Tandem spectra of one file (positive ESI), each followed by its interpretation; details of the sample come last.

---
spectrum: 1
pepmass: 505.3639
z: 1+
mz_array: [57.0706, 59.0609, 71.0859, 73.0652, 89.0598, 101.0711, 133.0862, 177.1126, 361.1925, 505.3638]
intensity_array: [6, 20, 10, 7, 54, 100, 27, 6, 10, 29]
The ion is C32H50NaO3+. This ion alone may not settle the call. Retention time: 365 s.

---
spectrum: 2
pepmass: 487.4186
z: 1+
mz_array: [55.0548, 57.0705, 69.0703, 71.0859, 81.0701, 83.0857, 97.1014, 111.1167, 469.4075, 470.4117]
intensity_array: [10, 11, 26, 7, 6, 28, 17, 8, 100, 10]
Precursor loses H2O to 469.4075. Low-mass fragments fit 111.1167 C8H15+, 97.1014 C7H13+, 83.0857 C6H11+, 81.0701 C6H9+, 71.0859 C5H11+, 69.0703 C5H9+, 57.0705 C4H9+, 55.0548 C4H7+. Formula candidates: C29H59O3S+ (82% of fragment height). Retention time: 410 s.

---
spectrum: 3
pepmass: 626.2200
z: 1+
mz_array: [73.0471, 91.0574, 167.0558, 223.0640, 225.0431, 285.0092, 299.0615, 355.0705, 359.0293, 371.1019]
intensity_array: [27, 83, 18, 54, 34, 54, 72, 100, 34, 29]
Reads as siloxane background ion. Retention time: 395 s.

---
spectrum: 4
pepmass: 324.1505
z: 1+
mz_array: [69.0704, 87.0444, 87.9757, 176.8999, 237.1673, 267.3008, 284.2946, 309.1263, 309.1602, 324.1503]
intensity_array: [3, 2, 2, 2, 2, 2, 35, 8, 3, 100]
Low-mass fragments fit 87.0444 C4H7O2+, 69.0704 C5H9+. Retention time: 369 s.

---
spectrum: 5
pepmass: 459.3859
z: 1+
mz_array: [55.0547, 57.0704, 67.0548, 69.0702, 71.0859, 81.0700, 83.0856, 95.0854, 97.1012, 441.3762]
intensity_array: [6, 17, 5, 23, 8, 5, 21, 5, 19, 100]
Best ion formula, uncertain: C30H51O3+. Retention time: 376 s.

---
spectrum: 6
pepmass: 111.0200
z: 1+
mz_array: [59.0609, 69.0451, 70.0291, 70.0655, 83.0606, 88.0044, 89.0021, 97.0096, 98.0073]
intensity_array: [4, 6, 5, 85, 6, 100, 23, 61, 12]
No annotation. Retention time: 448 s.

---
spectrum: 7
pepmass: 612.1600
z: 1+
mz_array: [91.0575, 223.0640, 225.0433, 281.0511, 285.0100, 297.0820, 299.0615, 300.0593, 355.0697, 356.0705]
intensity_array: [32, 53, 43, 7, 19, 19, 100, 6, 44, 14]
Reads as siloxane background ion. Retention time: 379 s.

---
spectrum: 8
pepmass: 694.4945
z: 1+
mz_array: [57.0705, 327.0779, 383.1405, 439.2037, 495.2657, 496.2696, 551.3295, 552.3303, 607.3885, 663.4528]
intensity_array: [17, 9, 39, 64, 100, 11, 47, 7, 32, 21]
Precursor loses CH5N to 663.4528. Low-mass fragments fit 57.0705 C4H9+. Retention time: 451 s.

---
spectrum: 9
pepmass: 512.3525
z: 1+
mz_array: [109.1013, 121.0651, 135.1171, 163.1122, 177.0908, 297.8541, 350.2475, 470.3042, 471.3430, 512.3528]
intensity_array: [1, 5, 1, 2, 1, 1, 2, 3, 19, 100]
Precursor loses C3H6 to 470.3042. Low-mass fragments fit 163.1122 C11H15O+, 135.1171 C10H15+, 121.0651 C8H9O+, 109.1013 C8H13+. Retention time: 361 s.

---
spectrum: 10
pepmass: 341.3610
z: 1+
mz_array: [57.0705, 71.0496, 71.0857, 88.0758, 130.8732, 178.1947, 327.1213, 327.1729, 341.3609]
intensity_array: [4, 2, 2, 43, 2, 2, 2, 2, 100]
The ion is C22H46NO+. What was isolated is the M+1 isotope of that ion. Retention time: 376 s.

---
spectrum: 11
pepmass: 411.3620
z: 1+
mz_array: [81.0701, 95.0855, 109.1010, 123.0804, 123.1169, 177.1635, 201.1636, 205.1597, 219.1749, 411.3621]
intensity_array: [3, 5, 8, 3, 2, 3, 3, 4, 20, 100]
Best ion formula, uncertain: C29H47O+. Retention time: 404 s.
Fragment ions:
81.0701 C6H9+
95.0855 C7H11+
109.1010 C8H13+
123.0804 C8H11O+
123.1169 C9H15+
177.1635 C13H21+
201.1636 C15H21+
205.1597 C14H21O+
219.1749 C15H23O+
411.3621 C29H47O+ (precursor)

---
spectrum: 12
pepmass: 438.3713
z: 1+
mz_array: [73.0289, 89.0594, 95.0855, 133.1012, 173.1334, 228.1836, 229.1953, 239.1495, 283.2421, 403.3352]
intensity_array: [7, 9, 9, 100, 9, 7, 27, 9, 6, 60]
Precursor loses H2O + NH3 to 403.3352. Low-mass fragments fit 173.1334 C13H17+, 133.1012 C10H13+, 95.0855 C7H11+, 89.0594 C4H9O2+, 73.0289 C3H5O2+. Formula candidates: C30H48NO+ (66% of fragment height). Retention time: 397 s.

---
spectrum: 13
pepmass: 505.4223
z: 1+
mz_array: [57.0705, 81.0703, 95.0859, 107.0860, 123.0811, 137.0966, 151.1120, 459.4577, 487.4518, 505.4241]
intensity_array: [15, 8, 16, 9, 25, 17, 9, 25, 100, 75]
Low-mass fragments fit 137.0966 C9H13O+, 123.0811 C8H11O+, 107.0860 C8H11+, 95.0859 C7H11+, 81.0703 C6H9+, 57.0705 C4H9+. Retention time: 427 s.

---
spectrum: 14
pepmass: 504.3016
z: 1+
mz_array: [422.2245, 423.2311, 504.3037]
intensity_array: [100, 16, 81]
The ion is C21H46NO12+. A better scan would help confirm this. Retention time: 378 s.

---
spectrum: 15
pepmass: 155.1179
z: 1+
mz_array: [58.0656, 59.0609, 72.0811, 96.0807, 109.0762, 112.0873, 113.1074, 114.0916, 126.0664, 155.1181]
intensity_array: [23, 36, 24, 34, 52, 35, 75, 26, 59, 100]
Best ion formula, uncertain: C8H15N2O+. Retention time: 454 s.
Fragment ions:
58.0656 C3H8N+
59.0609 C2H7N2+
72.0811 C4H10N+
96.0807 C6H10N+
109.0762 C6H9N2+
113.1074 C6H13N2+
114.0916 C6H12NO+
155.1181 C8H15N2O+ (precursor)

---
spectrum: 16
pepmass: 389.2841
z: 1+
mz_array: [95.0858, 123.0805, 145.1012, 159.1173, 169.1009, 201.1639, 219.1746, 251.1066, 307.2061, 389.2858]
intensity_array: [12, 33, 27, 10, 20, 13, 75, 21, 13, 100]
Best ion formula, uncertain: C28H37O+. Retention time: 361 s.
Fragment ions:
95.0858 C7H11+
123.0805 C8H11O+
145.1012 C11H13+
159.1173 C12H15+
169.1009 C13H13+
201.1639 C15H21+
219.1746 C15H23O+
307.2061 C22H27O+
389.2858 C28H37O+ (precursor)

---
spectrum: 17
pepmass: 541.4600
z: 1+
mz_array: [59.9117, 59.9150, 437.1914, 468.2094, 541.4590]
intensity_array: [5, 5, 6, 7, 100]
Best ion formula, uncertain: C34H62NaO3+. This ion alone may not settle the call. Retention time: 441 s.

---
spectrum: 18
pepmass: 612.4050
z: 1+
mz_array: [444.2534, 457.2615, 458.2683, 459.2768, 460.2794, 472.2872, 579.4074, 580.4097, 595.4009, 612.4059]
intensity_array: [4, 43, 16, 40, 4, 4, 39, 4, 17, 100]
Formula candidates: C40H54NO4+ (88% of fragment height). Retention time: 364 s.

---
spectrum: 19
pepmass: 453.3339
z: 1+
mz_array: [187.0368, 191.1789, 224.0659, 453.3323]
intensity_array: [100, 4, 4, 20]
Likely formula C28H46O3 ([M+Na]+, ion C28H46NaO3+). This ion alone may not settle the call. Retention time: 396 s.
Fragment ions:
187.0368 C9H8NaO3+
191.1789 C14H23+
453.3323 C28H46NaO3+ (precursor)

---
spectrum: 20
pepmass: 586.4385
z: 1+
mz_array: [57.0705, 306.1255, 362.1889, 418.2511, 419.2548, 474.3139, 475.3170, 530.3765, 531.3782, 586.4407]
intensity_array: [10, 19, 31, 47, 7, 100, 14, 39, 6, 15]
Likely formula C36H60NO3P ([M+H]+, ion C36H61NO3P+). Class: Benzene and substituted derivatives. Retention time: 419 s.
Fragment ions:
57.0705 C4H9+
306.1255 C16H21NO3P+
362.1889 C20H29NO3P+
418.2511 C24H37NO3P+
474.3139 C28H45NO3P+
530.3765 C32H53NO3P+
586.4407 C36H61NO3P+ (precursor)
Candidates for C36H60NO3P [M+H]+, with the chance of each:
CCCCN(CCCC)P(=O)(Oc1ccc(C(C)(C)C)cc1C(C)(C)C)Oc1ccc(C(C)(C)C)cc1C(C)(C)C (in silico), p=0.11
CC(C)(C)c1cc(C(C)(C)C)c(OP(N)(=O)Oc2c(C(C)(C)C)cc(C(C)(C)C)cc2C(C)(C)C)c(C(C)(C)C)c1 (in silico), p=0.03
something else, p=0.86

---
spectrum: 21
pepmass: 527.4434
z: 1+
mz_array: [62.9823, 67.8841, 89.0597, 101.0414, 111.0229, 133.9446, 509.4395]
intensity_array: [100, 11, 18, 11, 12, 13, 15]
Best ion formula, uncertain: C33H60NaO3+. This ion alone may not settle the call. Retention time: 424 s.

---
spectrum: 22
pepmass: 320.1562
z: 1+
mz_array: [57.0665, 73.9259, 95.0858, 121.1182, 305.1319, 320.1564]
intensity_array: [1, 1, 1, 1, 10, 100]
[M+H]+ of C21H22NP; best candidate, uncertain: (6-tert-butyl-2-pyridinyl)-diphenylphosphane, CC(C)(C)c1cccc(P(c2ccccc2)c2ccccc2)n1. Retention time: 366 s.
Fragment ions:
305.1319 C20H20NP+•
320.1564 C21H23NP+ (precursor)
Candidates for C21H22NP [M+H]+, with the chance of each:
(6-tert-butyl-2-pyridinyl)-diphenylphosphane, CC(C)(C)c1cccc(P(c2ccccc2)c2ccccc2)n1, p=0.52
something else, p=0.48

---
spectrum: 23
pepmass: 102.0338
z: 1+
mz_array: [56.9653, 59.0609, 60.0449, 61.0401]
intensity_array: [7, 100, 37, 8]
Not annotated. Retention time: 412 s.

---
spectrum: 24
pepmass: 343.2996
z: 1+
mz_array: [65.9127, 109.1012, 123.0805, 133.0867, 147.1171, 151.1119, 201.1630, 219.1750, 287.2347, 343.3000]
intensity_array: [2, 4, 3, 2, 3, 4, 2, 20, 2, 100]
Formula candidates: C24H39O+ (75% of fragment height). Under C24H39O+: fragment formulas: 219.1750 C15H23O+, 201.1630 C15H21+, 151.1119 C10H15O+, 147.1171 C11H15+, 123.0805 C8H11O+, 109.1012 C8H13+. Retention time: 364 s.

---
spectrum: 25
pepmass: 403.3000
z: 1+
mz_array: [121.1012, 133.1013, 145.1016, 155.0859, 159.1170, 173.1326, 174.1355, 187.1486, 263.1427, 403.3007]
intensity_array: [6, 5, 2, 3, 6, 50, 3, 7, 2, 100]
Best ion formula, uncertain: C29H39O+. Retention time: 360 s.
Fragment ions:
121.1012 C9H13+
133.1013 C10H13+
145.1016 C11H13+
155.0859 C12H11+
159.1170 C12H15+
173.1326 C13H17+
187.1486 C14H19+
263.1427 C19H19O+
403.3007 C29H39O+ (precursor)

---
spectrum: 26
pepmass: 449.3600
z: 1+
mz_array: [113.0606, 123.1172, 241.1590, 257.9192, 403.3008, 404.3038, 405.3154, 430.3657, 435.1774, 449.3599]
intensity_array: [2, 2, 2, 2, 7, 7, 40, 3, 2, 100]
Best ion formula, uncertain: C28H49O4+. A better scan would help confirm this. Retention time: 364 s.

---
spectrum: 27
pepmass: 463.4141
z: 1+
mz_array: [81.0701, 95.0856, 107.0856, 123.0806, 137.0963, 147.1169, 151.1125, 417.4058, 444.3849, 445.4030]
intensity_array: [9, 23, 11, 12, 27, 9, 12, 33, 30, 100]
Precursor loses H2O to 445.4030. Low-mass fragments fit 151.1125 C10H15O+, 147.1169 C11H15+, 107.0856 C8H11+, 95.0856 C7H11+, 81.0701 C6H9+. Retention time: 388 s.

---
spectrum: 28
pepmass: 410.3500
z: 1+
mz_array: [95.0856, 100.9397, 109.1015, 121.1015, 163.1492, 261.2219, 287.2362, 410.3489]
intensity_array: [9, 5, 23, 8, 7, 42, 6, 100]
Likely formula C29H44O ([M+H]+, ion C29H45O+). What was isolated is the M+1 isotope of that ion. Retention time: 391 s.

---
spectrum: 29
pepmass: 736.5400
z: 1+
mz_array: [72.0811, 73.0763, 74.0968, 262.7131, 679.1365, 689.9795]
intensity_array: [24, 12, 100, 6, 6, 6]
Low-mass fragments fit 74.0968 C4H12N+, 73.0763 C3H9N2+, 72.0811 C4H10N+. Retention time: 454 s.

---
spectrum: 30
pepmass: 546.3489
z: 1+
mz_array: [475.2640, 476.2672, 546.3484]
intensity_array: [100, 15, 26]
Best ion formula, uncertain: C24H52NO12+. This ion alone may not settle the call. Retention time: 411 s.

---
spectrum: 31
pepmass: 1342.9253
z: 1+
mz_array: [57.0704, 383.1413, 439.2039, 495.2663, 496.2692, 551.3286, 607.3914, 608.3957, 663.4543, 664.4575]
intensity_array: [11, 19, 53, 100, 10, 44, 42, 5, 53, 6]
[2M+NH4]+ of C42H63O4P, probably Tris(2,4-di-tert-butylphenyl)phosphate, CC(C)(C)c1ccc(OP(=O)(Oc2ccc(C(C)(C)C)cc2C(C)(C)C)Oc2ccc(C(C)(C)C)cc2C(C)(C)C)c(C(C)(C)C)c1. Class: Organic phosphoric acids and derivatives. This ion alone may not settle the call. Retention time: 453 s.
Fragment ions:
57.0704 C4H9+ from *C(C)(C)C

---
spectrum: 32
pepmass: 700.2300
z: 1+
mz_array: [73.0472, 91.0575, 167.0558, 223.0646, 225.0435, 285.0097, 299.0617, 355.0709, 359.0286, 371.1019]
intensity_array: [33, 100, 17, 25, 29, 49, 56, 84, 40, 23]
Reads as siloxane background ion. Retention time: 419 s.

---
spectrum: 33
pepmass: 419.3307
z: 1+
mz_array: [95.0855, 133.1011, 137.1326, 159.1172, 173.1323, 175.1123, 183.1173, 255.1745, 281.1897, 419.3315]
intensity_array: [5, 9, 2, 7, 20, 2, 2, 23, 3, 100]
Best ion formula, uncertain: C30H43O+. Retention time: 368 s.
Fragment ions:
95.0855 C7H11+
133.1011 C10H13+
137.1326 C10H17+
159.1172 C12H15+
173.1323 C13H17+
175.1123 C12H15O+
183.1173 C14H15+
255.1745 C18H23O+
281.1897 C20H25O+
419.3315 C30H43O+ (precursor)
Candidates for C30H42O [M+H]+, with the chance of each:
CC1=C(C=CC2=CC=C(C=O)C(C)(C=CC3=C(C)CCCC3(C)C)C2)C(C)(C)CCC1, p=0.38
CC(C=CC1=C(C)CCCC1(C)C)=CC=CC(C)=CCOCc1cc(C)c(C)c(C)c1, p=0.08
CC(C)C1=CC2=CCC3C(C)(C(=O)C4CC5CC4C4CC=CC54)CCCC3(C)C2CC1, p=0.03
something else, p=0.51

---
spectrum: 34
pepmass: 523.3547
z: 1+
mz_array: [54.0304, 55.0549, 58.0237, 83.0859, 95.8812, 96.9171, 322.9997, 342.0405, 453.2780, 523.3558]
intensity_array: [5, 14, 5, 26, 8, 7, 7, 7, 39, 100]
Low-mass fragments fit 83.0859 C6H11+, 55.0549 C4H7+. Formula candidates: C30H52O5P+ (50% of fragment height). Retention time: 404 s.

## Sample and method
Source given for the study: environmental samples
Acquired on: Q Exactive
Preparation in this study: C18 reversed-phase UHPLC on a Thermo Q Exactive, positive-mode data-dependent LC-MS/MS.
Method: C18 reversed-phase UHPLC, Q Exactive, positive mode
Study: EMP 500 Metabolomics
Keywords: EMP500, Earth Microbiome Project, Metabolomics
